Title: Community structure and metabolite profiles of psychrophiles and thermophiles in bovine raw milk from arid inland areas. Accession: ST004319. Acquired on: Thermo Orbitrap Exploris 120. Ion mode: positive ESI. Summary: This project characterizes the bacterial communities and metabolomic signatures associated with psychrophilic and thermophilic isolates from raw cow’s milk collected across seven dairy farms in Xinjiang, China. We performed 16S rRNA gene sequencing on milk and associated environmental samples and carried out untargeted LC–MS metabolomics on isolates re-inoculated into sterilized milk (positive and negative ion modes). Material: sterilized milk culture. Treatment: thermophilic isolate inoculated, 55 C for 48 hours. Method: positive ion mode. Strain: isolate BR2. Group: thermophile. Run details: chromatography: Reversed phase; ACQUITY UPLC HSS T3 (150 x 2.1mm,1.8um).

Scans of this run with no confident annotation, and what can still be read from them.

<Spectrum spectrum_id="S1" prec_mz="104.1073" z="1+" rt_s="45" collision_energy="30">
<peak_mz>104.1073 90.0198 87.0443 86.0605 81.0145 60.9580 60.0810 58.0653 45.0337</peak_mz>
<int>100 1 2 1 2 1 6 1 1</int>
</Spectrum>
Likely Choline, C[N+](C)(C)CCO (C5H14NO, [M]+). Likely class: Organonitrogen compounds.
Chance of each structure for C5H14NO [M]+: 86% Choline, C[N+](C)(C)CCO; 14% something else
Fragment ions: 45.0337: C2H5O+ loss of C3H9N; 58.0653: C3H8N+ dimethyliminium; 60.0810: C3H10N+ protonated trimethylamine; 104.1073: C5H14NO+ (precursor)

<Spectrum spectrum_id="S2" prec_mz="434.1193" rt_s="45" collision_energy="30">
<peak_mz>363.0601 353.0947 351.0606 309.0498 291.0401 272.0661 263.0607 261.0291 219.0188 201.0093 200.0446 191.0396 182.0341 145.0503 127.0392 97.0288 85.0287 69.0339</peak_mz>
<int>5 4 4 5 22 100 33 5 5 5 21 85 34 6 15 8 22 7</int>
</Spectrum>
Likely multiply charged ion. Another ion of the same compound would help confirm this.

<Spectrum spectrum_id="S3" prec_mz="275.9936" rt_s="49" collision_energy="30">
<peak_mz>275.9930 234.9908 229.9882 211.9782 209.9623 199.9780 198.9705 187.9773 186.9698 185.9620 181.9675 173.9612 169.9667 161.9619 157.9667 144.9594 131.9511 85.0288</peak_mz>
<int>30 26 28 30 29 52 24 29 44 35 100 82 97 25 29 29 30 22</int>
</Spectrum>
Likely inorganic or metal-containing ion.

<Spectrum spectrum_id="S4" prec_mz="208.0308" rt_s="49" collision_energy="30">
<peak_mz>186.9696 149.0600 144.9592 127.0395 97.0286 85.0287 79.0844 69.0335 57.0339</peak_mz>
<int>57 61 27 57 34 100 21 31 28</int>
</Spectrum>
Likely multiply charged ion. Another ion of the same compound would help confirm this.

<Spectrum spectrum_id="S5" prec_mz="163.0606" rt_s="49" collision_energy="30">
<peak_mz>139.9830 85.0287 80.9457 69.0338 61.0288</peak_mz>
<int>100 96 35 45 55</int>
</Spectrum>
The ion is C6H11O5+.
Fragment ions: 61.0288: C2H5O2+; 69.0338: C4H5O+ loss of C2H6O4; 85.0287: C4H5O2+ loss of C2H6O3

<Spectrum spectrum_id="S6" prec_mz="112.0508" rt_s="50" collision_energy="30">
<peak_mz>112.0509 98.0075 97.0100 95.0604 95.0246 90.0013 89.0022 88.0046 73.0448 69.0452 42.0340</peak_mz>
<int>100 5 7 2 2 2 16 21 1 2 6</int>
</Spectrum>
Best ion formula, uncertain: C4H6N3O+.

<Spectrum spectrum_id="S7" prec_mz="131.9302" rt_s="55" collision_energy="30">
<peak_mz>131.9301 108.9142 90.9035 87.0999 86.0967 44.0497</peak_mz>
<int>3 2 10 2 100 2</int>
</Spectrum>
Likely inorganic or metal-containing ion. This scan alone may not settle the call.

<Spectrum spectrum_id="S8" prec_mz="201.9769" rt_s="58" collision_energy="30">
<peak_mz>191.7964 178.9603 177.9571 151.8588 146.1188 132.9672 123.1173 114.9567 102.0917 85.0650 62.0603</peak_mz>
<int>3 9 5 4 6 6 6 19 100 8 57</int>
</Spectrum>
Not annotated. The spectrum may be mixed.

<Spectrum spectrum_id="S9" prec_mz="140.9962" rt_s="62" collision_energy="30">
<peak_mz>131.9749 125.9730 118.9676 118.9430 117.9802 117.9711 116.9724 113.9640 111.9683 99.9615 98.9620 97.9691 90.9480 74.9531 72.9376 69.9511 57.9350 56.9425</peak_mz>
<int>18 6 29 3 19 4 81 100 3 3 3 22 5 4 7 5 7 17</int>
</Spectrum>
Likely inorganic or metal-containing ion. The spectrum may be mixed.

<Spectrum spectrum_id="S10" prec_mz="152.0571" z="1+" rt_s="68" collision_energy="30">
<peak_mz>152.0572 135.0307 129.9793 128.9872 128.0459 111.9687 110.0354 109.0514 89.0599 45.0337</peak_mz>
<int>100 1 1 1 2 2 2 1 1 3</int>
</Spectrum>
The ion is C5H6N5O+.

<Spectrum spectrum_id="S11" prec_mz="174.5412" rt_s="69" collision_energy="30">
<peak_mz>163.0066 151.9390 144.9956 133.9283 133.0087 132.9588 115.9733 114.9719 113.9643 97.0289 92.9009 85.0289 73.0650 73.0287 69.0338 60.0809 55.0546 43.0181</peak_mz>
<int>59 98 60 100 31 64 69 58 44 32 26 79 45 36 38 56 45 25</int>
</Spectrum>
Not annotated. The spectrum may be mixed.

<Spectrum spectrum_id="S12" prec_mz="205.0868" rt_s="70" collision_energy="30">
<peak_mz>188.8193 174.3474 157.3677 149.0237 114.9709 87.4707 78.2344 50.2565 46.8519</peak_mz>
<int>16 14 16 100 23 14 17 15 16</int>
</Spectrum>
Best ion formula, uncertain: C12H13O3+. Some main peaks are unassigned, so the spectrum may be mixed.

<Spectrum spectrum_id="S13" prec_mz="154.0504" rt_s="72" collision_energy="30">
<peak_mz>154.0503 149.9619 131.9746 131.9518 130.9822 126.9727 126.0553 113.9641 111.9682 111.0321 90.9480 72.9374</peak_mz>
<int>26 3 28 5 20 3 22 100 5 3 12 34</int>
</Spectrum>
Likely inorganic or metal-containing ion.

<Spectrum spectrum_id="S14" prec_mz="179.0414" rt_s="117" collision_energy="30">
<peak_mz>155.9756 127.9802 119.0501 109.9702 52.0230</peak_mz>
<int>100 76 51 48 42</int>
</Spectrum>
Likely multiply charged ion. Another ion of the same compound would help confirm this.

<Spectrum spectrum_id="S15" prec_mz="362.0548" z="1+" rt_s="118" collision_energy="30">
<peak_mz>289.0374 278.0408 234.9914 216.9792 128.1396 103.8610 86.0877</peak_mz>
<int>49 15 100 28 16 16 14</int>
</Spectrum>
Formula candidates: C15H13N3O6P+, score 0.10.
